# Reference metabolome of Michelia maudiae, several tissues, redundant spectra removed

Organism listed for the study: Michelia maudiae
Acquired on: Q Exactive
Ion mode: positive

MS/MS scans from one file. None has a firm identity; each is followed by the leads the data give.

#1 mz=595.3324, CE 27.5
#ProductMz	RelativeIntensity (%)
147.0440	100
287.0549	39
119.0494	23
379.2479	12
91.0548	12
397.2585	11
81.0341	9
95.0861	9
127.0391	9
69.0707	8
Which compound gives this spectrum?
By mass alone: 127.0391 C6H7O3+, 95.0861 C7H11+, 91.0548 C7H7+, 81.0341 C5H5O+. No formula scored well. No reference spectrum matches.

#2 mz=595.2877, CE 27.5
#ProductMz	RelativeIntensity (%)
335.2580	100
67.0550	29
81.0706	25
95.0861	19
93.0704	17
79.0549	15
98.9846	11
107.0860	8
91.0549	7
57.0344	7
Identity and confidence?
Probably LPI 18:3, C27H47O12P, as [M+H]+. (p = 0.72).
Peak formulas, by exact mass: m/z 335.2580 C21H35O3+; m/z 107.0860 C8H11+; m/z 98.9846 H4O4P+; m/z 95.0861 C7H11+; m/z 93.0704 C7H9+; m/z 91.0549 C7H7+; m/z 81.0706 C6H9+; m/z 79.0549 C6H7+; m/z 67.0550 C5H7+; m/z 57.0344 C3H5O+

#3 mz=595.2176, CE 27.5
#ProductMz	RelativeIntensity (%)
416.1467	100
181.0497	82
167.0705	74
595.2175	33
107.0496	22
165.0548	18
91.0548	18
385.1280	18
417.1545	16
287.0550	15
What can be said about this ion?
Ion formula probably C32H35O11+. (p = 0.69).
Peak formulas, by exact mass: m/z 595.2175 precursor; m/z 417.1545 C22H25O8+; m/z 416.1467 C22H24O8+•; m/z 385.1280 C21H21O7+; m/z 287.0550 C15H11O6+; m/z 181.0497 C9H9O4+; m/z 167.0705 C9H11O3+; m/z 165.0548 C9H9O3+; m/z 107.0496 C7H7O+; m/z 91.0548 C7H7+

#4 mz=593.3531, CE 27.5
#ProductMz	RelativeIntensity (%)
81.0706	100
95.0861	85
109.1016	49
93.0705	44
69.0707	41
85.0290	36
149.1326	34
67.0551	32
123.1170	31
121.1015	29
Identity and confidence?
Ion formula probably C29H53O12+. (p = 0.77).
Peak formulas, by exact mass: m/z 149.1326 C11H17+; m/z 123.1170 C9H15+; m/z 121.1015 C9H13+; m/z 109.1016 C8H13+; m/z 95.0861 C7H11+; m/z 93.0705 C7H9+; m/z 85.0290 C4H5O2+; m/z 81.0706 C6H9+; m/z 69.0707 C5H9+; m/z 67.0551 C5H7+

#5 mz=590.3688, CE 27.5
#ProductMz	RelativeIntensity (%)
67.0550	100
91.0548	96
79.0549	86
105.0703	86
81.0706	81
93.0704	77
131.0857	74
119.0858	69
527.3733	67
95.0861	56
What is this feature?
By mass alone: 131.0857 C10H11+, 119.0858 C9H11+, 105.0703 C8H9+, 95.0861 C7H11+, 93.0704 C7H9+, 91.0548 C7H7+, 81.0706 C6H9+. No formula scored well. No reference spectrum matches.

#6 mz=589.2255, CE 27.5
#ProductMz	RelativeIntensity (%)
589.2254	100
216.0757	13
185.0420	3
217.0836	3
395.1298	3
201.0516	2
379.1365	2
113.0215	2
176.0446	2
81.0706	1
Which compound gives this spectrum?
[M+Na]+ of C28H38O12; a weak lead is C=CCc1cc(OC)c(OC(C)C(OC2OC(CO)C(O)C(O)C2O)c2cc(OC)c(O)c(OC)c2)c(OC)c1 or something close to it. (p = 0.51).
Peak formulas, by exact mass: m/z 589.2254 precursor; m/z 379.1365 C17H24NaO8+; m/z 217.0836 C11H14NaO3+; m/z 216.0757 C11H13NaO3+•; m/z 201.0516 C10H10NaO3+; m/z 185.0420 C6H10NaO5+; m/z 176.0446 C8H9NaO3+•; m/z 113.0215 C3H6NaO3+; m/z 81.0706 C6H9+
Structure candidates for C28H38O12 [M+Na]+, most likely first: 21% C=CCc1cc(OC)c(OC(C)C(OC2OC(CO)C(O)C(O)C2O)c2cc(OC)c(O)c(OC)c2)c(OC)c1; 5% C=CCc1cc(OC)c(OC(C)C(O)c2cc(OC)c(OC3OC(CO)C(O)C(O)C3O)c(OC)c2)c(OC)c1 (in silico); 3% C=CCc1cc(OC)c(OC(C)C(OC2OC(CO)C(O)C(O)C2O)c2cc(O)c(OC)c(OC)c2)c(OC)c1 (in silico); 71% not listed

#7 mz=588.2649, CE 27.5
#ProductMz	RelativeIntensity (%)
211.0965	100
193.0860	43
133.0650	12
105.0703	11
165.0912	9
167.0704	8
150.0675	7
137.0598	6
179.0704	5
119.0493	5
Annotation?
[M+NH4]+ of C27H38O13; a weak lead is COc1cc(C(O)C(CO)Oc2c(OC)cc(CCCO)cc2OC)ccc1OC1OC(CO)C(O)C(O)C1O or something close to it. Class: Lignan glycosides. (p = 0.52).
Peak formulas, by exact mass: m/z 211.0965 C11H15O4+; m/z 193.0860 C11H13O3+; m/z 179.0704 C10H11O3+; m/z 167.0704 C9H11O3+; m/z 165.0912 C10H13O2+; m/z 137.0598 C8H9O2+; m/z 133.0650 C9H9O+; m/z 119.0493 C8H7O+; m/z 105.0703 C8H9+

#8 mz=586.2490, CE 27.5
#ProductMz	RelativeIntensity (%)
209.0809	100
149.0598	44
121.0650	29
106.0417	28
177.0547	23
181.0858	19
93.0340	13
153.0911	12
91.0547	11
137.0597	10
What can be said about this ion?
[M+NH4]+ of C27H36O13; a weak lead is Citrusin B, COc1cc(C(O)C(CO)Oc2c(OC)cc(C=CCO)cc2OC)ccc1OC1OC(CO)C(O)C(O)C1O or something close to it. (p = 0.52).
Peak formulas, by exact mass: m/z 209.0809 C11H13O4+; m/z 181.0858 C10H13O3+; m/z 177.0547 C10H9O3+; m/z 153.0911 C9H13O2+; m/z 149.0598 C9H9O2+; m/z 137.0597 C8H9O2+; m/z 121.0650 C8H9O+; m/z 106.0417 C7H6O+•; m/z 93.0340 C6H5O+; m/z 91.0547 C7H7+
Structure candidates for C27H36O13 [M+NH4]+, most likely first: 29% Citrusin B, COc1cc(C(O)C(CO)Oc2c(OC)cc(C=CCO)cc2OC)ccc1OC1OC(CO)C(O)C(O)C1O; 11% Guaiacylglycerol beta-sinapyl ether 7-O-glucoside, COc1cc(C(OC2OC(CO)C(O)C(O)C2O)C(CO)Oc2c(OC)cc(C=CCO)cc2OC)ccc1O; 3% COc1cc(C(O)C(CO)Oc2c(OC)cc(C=CCOC3OC(CO)C(O)C(O)C3O)cc2OC)ccc1O; 57% not listed

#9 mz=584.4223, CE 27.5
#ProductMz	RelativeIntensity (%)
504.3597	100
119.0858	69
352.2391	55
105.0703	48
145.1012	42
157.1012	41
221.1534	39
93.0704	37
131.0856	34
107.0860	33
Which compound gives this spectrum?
By mass alone: 157.1012 C12H13+, 145.1012 C11H13+, 131.0856 C10H11+, 119.0858 C9H11+, 107.0860 C8H11+, 105.0703 C8H9+, 93.0704 C7H9+. Formula candidates: C36H59NO3P+, score 0.10. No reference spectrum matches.

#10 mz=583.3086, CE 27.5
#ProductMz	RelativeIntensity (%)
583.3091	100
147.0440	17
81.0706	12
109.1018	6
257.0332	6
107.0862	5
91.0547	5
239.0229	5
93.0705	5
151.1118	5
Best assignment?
By mass alone: 151.1118 C10H15O+, 109.1018 C8H13+, 107.0862 C8H11+, 93.0705 C7H9+, 91.0547 C7H7+. No formula scored well. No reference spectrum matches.

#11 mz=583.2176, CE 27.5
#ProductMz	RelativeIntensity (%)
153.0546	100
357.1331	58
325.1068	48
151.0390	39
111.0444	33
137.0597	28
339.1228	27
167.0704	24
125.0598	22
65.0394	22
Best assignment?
Ion formula probably C31H35O11+. (p = 0.81).
Peak formulas, by exact mass: m/z 357.1331 C20H21O6+; m/z 339.1228 C20H19O5+; m/z 325.1068 C19H17O5+; m/z 167.0704 C9H11O3+; m/z 153.0546 C8H9O3+; m/z 151.0390 C8H7O3+; m/z 137.0597 C8H9O2+; m/z 125.0598 C7H9O2+; m/z 111.0444 C6H7O2+; m/z 65.0394 C5H5+

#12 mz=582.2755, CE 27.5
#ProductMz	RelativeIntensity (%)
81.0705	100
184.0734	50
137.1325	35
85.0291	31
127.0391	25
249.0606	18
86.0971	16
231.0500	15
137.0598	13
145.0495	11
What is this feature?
By mass alone: 137.1325 C10H17+, 127.0391 C6H7O3+, 86.0971 C5H12N+, 85.0291 C4H5O2+, 81.0705 C6H9+. No formula scored well. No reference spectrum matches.

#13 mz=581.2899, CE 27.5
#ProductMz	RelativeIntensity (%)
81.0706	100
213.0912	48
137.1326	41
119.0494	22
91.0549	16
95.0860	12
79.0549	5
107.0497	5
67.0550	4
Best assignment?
By mass alone: 137.1326 C10H17+, 95.0860 C7H11+, 91.0549 C7H7+, 79.0549 C6H7+. No formula scored well. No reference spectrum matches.

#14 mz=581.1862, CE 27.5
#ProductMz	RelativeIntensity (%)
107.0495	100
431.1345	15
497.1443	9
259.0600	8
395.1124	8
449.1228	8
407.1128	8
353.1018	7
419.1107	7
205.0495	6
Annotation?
Ion C27H33O14+, likely [M+H]+ of C27H32O14; structure open. (p = 0.77).
Peak formulas, by exact mass: m/z 497.1443 C26H25O10+; m/z 449.1228 C25H21O8+; m/z 431.1345 C22H23O9+; m/z 353.1018 C20H17O6+; m/z 259.0600 C14H11O5+; m/z 205.0495 C11H9O4+; m/z 107.0495 C7H7O+
Structure candidates for C27H34O15 [M+H-H2O]+, most likely first: 10% Phloretin + C-Hex, C-Hex, O=C(CCc1ccc(O)cc1)c1c(O)c(C2OC(CO)C(O)C(O)C2O)c(O)c(C2OC(CO)C(O)C(O)C2O)c1O; 90% not listed

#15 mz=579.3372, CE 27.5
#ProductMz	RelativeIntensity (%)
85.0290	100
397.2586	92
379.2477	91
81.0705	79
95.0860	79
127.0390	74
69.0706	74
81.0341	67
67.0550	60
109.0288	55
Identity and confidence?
Ion C28H51O12+, likely [M+H]+ of C28H50O12; structure open. (p = 0.70).
Peak formulas, by exact mass: m/z 397.2586 C22H37O6+; m/z 127.0390 C6H7O3+; m/z 109.0288 C6H5O2+; m/z 95.0860 C7H11+; m/z 85.0290 C4H5O2+; m/z 81.0705 C6H9+; m/z 81.0341 C5H5O+; m/z 69.0706 C5H9+; m/z 67.0550 C5H7+

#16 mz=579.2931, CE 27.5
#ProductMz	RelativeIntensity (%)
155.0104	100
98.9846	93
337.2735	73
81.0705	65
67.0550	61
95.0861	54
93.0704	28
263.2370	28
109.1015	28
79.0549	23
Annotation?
Ion formula probably C27H48O11P+. (p = 0.81).
Peak formulas, by exact mass: m/z 337.2735 C21H37O3+; m/z 263.2370 C18H31O+; m/z 155.0104 C3H8O5P+; m/z 109.1015 C8H13+; m/z 98.9846 H4O4P+; m/z 95.0861 C7H11+; m/z 93.0704 C7H9+; m/z 81.0705 C6H9+; m/z 79.0549 C6H7+; m/z 67.0550 C5H7+

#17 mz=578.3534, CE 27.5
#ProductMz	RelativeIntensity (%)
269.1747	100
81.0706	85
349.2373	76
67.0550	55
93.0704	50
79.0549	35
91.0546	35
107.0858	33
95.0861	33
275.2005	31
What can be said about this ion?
By mass alone: 107.0858 C8H11+, 95.0861 C7H11+, 93.0704 C7H9+, 91.0546 C7H7+, 81.0706 C6H9+. No formula scored well. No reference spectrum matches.

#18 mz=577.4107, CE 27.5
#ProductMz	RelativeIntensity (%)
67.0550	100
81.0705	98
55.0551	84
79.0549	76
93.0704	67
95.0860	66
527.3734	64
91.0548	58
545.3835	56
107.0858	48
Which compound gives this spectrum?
Ion C34H57O7+, likely [M+H]+ of C34H56O7; structure open. (p = 0.75).
Peak formulas, by exact mass: m/z 545.3835 C33H53O6+; m/z 527.3734 C33H51O5+; m/z 107.0858 C8H11+; m/z 95.0860 C7H11+; m/z 93.0704 C7H9+; m/z 91.0548 C7H7+; m/z 81.0705 C6H9+; m/z 79.0549 C6H7+; m/z 67.0550 C5H7+; m/z 55.0551 C4H7+

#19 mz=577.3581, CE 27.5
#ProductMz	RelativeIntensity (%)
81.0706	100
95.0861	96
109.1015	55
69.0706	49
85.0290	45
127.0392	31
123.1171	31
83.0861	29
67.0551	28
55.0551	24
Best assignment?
Formula candidates: C29H53O11+, score 0.63. The first would be C29H52O11 as [M+H]+. If C29H53O11+: fragment formulas: 127.0392 C6H7O3+, 123.1171 C9H15+, 109.1015 C8H13+, 95.0861 C7H11+, 85.0290 C4H5O2+, 83.0861 C6H11+, 81.0706 C6H9+, 69.0706 C5H9+, 67.0551 C5H7+, 55.0551 C4H7+. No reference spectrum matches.

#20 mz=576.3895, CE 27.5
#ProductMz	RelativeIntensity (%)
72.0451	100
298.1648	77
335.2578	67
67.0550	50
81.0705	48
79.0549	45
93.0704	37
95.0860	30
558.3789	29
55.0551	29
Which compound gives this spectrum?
Ion C33H54NO7+, likely [M+H]+ of C33H53NO7; structure open. (p = 0.75).
Peak formulas, by exact mass: m/z 558.3789 C33H52NO6+; m/z 335.2578 C21H35O3+; m/z 298.1648 C15H24NO5+; m/z 95.0860 C7H11+; m/z 93.0704 C7H9+; m/z 81.0705 C6H9+; m/z 79.0549 C6H7+; m/z 72.0451 C3H6NO+; m/z 67.0550 C5H7+; m/z 55.0551 C4H7+

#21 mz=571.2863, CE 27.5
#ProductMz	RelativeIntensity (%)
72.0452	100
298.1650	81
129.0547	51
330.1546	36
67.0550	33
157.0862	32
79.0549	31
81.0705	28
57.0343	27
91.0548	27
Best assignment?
By mass alone: 157.0862 C8H13O3+, 129.0547 C6H9O3+, 91.0548 C7H7+, 81.0705 C6H9+. No formula scored well. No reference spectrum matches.

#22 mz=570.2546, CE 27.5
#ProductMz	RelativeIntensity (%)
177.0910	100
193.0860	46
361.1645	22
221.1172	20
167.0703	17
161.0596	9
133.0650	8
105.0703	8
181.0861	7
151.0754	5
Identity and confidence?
[M+NH4]+ of C27H36O12; a weak lead is COc1cc(C2Oc3c(OC)cc(CCCO)cc3C2COC2OC(CO)C(O)C(O)C2O)cc(OC)c1O or something close to it. Class: 2-arylbenzofuran flavonoids. (p = 0.52).
Peak formulas, by exact mass: m/z 361.1645 C20H25O6+; m/z 221.1172 C13H17O3+; m/z 193.0860 C11H13O3+; m/z 181.0861 C10H13O3+; m/z 177.0910 C11H13O2+; m/z 167.0703 C9H11O3+; m/z 161.0596 C10H9O2+; m/z 151.0754 C9H11O2+; m/z 133.0650 C9H9O+; m/z 105.0703 C8H9+
Structure candidates for C27H36O12 [M+NH4]+, most likely first: 25% COc1cc(C2Oc3c(OC)cc(CCCO)cc3C2COC2OC(CO)C(O)C(O)C2O)cc(OC)c1O; 75% not listed

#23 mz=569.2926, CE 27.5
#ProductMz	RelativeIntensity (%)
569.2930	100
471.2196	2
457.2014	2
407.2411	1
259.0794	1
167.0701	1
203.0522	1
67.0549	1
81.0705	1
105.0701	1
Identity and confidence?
Neutral losses: C6H10O5 to 407.2411. By mass alone: 105.0701 C8H9+, 81.0705 C6H9+. No formula scored well. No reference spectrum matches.

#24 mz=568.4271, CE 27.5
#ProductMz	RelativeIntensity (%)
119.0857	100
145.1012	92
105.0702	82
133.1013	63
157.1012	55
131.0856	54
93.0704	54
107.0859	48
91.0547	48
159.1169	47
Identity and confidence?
By mass alone: 159.1169 C12H15+, 157.1012 C12H13+, 145.1012 C11H13+, 133.1013 C10H13+, 131.0856 C10H11+, 119.0857 C9H11+, 107.0859 C8H11+, 105.0702 C8H9+, 93.0704 C7H9+, 91.0547 C7H7+. Formula candidates: C36H59NO2P+, score 0.08. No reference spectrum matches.

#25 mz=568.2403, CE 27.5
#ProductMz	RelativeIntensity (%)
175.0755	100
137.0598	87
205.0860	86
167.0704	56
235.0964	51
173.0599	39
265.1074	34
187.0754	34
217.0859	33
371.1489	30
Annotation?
[M+NH4]+ of C27H34O12; a weak lead is Isoeucommin A, COc1cc(C2OCC3C(c4cc(OC)c(O)c(OC)c4)OCC23)ccc1OC1OC(CO)C(O)C(O)C1O or something close to it. (p = 0.52).
Peak formulas, by exact mass: m/z 371.1489 C21H23O6+; m/z 265.1074 C14H17O5+; m/z 235.0964 C13H15O4+; m/z 217.0859 C13H13O3+; m/z 205.0860 C12H13O3+; m/z 187.0754 C12H11O2+; m/z 175.0755 C11H11O2+; m/z 173.0599 C11H9O2+; m/z 167.0704 C9H11O3+; m/z 137.0598 C8H9O2+
Structure candidates for C27H34O12 [M+NH4]+, most likely first: 26% Isoeucommin A, COc1cc(C2OCC3C(c4cc(OC)c(O)c(OC)c4)OCC23)ccc1OC1OC(CO)C(O)C(O)C1O; 11% Eucommin A, COc1cc(C2OCC3C(c4cc(OC)c(OC5OC(CO)C(O)C(O)C5O)c(OC)c4)OCC23)ccc1O; 63% not listed

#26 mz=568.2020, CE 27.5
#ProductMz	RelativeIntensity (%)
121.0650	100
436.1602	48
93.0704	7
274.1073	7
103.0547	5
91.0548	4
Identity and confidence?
Ion formula probably C26H34NO13+. (p = 0.88).
Peak formulas, by exact mass: m/z 436.1602 C21H26NO9+; m/z 274.1073 C15H16NO4+; m/z 121.0650 C8H9O+; m/z 103.0547 C8H7+; m/z 93.0704 C7H9+; m/z 91.0548 C7H7+

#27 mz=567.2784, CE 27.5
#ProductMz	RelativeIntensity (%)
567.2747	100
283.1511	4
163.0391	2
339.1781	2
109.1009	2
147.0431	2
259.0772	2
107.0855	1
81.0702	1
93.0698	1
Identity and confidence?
By mass alone: 109.1009 C8H13+, 107.0855 C8H11+, 93.0698 C7H9+, 81.0702 C6H9+. No formula scored well. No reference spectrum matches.

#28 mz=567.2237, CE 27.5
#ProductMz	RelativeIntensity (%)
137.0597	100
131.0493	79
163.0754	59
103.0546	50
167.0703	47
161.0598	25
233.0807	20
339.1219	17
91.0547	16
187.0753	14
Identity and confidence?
Ion C31H35O10+, likely [M+H-H2O]+ of C31H36O11; structure open. (p = 0.82).
Peak formulas, by exact mass: m/z 339.1219 C20H19O5+; m/z 233.0807 C13H13O4+; m/z 187.0753 C12H11O2+; m/z 167.0703 C9H11O3+; m/z 163.0754 C10H11O2+; m/z 161.0598 C10H9O2+; m/z 137.0597 C8H9O2+; m/z 131.0493 C9H7O+; m/z 103.0546 C8H7+; m/z 91.0547 C7H7+
Structure candidates for C31H36O11 [M+H-H2O]+, most likely first: 7% Hedyotol C, COc1cc(C(O)C(CO)Oc2c(OC)cc(C3OCC4C(c5ccc(O)c(OC)c5)OCC34)cc2OC)ccc1O; 5% COc1ccc(C(O)C(CO)Oc2c(OC)cc(C3OCC4C(c5ccc(O)c(OC)c5)OCC34)cc2OC)cc1O; 88% not listed

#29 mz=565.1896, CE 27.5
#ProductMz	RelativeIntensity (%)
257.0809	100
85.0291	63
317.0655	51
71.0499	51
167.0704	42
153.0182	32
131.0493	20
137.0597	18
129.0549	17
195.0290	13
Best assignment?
[M+H]+ of C27H32O13; a weak lead is CC1OC(OCC2OC(Oc3cc(O)c4c(c3)OC(c3ccccc3)CC4=O)C(O)C(O)C2O)C(O)C(O)C1O or something close to it. Class: Flavonoids. (p = 0.52).
Peak formulas, by exact mass: m/z 317.0655 C16H13O7+; m/z 257.0809 C15H13O4+; m/z 195.0290 C9H7O5+; m/z 167.0704 C9H11O3+; m/z 153.0182 C7H5O4+; m/z 137.0597 C8H9O2+; m/z 131.0493 C9H7O+; m/z 129.0549 C6H9O3+; m/z 85.0291 C4H5O2+; m/z 71.0499 C4H7O+
Structure candidates for C27H32O13 [M+H]+, most likely first: 32% CC1OC(OCC2OC(Oc3cc(O)c4c(c3)OC(c3ccccc3)CC4=O)C(O)C(O)C2O)C(O)C(O)C1O; 11% Pinocembrin 7-rhamnosylglucoside, CC1OC(OC2C(Oc3cc(O)c4c(c3)OC(c3ccccc3)CC4=O)OC(CO)C(O)C2O)C(O)C(O)C1O; 57% not listed

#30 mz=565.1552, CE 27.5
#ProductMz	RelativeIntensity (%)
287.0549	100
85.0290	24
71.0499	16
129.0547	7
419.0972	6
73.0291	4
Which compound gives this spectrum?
[M+H]+ of C26H28O14; a weak lead is CC1OC(OC2C(Oc3c(-c4ccc(O)cc4)oc4cc(O)cc(O)c4c3=O)OCC(O)C2O)C(O)C(O)C1O or something close to it. (p = 0.53).
Peak formulas, by exact mass: m/z 419.0972 C20H19O10+; m/z 287.0549 C15H11O6+; m/z 129.0547 C6H9O3+; m/z 85.0290 C4H5O2+; m/z 73.0291 C3H5O2+; m/z 71.0499 C4H7O+
Structure candidates for C26H28O14 [M+H]+, most likely first: 7% CC1OC(OC2C(Oc3c(-c4ccc(O)cc4)oc4cc(O)cc(O)c4c3=O)OCC(O)C2O)C(O)C(O)C1O; 4% Artabotryside B, CC1OC(OC2C(Oc3c(-c4ccc(O)cc4)oc4cc(O)cc(O)c4c3=O)OC(CO)C2O)C(O)C(O)C1O; 89% not listed

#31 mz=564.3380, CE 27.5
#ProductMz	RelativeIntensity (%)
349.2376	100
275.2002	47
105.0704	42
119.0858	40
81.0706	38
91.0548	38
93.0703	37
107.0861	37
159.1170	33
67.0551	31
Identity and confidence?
Ion C27H50NO11+, likely [M+NH4]+ of C27H46O11; structure open. (p = 0.97).
Peak formulas, by exact mass: m/z 275.2002 C18H27O2+; m/z 159.1170 C12H15+; m/z 119.0858 C9H11+; m/z 107.0861 C8H11+; m/z 105.0704 C8H9+; m/z 93.0703 C7H9+; m/z 91.0548 C7H7+; m/z 81.0706 C6H9+; m/z 67.0551 C5H7+

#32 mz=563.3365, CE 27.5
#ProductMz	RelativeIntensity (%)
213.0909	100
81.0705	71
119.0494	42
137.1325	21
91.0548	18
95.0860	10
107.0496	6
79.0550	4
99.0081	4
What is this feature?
Ion formula probably C35H47O6+. (p = 0.55).
Peak formulas, by exact mass: m/z 213.0909 C14H13O2+; m/z 137.1325 C10H17+; m/z 119.0494 C8H7O+; m/z 107.0496 C7H7O+; m/z 99.0081 C4H3O3+; m/z 95.0860 C7H11+; m/z 91.0548 C7H7+; m/z 81.0705 C6H9+; m/z 79.0550 C6H7+

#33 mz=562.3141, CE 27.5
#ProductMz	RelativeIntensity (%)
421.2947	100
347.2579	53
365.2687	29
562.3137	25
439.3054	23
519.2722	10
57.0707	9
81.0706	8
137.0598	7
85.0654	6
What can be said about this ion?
Neutral losses: C2H8NO4P to 421.2947. Formula candidates: C27H49NO9P+, score 0.63. The first would be C27H48NO9P as [M+H]+. If C27H49NO9P+: peaks explained: 519.2722 C25H44O9P+, 439.3054 C25H43O6+, 421.2947 C25H41O5+, 365.2687 C22H37O4+, 347.2579 C22H35O3+, 137.0598 C8H9O2+, 85.0654 C5H9O+, 81.0706 C6H9+, 57.0707 C4H9+. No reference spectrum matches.

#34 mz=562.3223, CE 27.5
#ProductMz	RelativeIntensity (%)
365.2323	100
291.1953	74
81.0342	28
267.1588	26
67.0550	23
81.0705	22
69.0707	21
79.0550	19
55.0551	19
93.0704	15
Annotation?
Ion C27H48NO11+, likely [M+NH4]+ of C27H44O11; structure open. (p = 0.87).
Peak formulas, by exact mass: m/z 365.2323 C21H33O5+; m/z 291.1953 C18H27O3+; m/z 267.1588 C15H23O4+; m/z 93.0704 C7H9+; m/z 81.0705 C6H9+; m/z 81.0342 C5H5O+; m/z 79.0550 C6H7+; m/z 69.0707 C5H9+; m/z 67.0550 C5H7+; m/z 55.0551 C4H7+
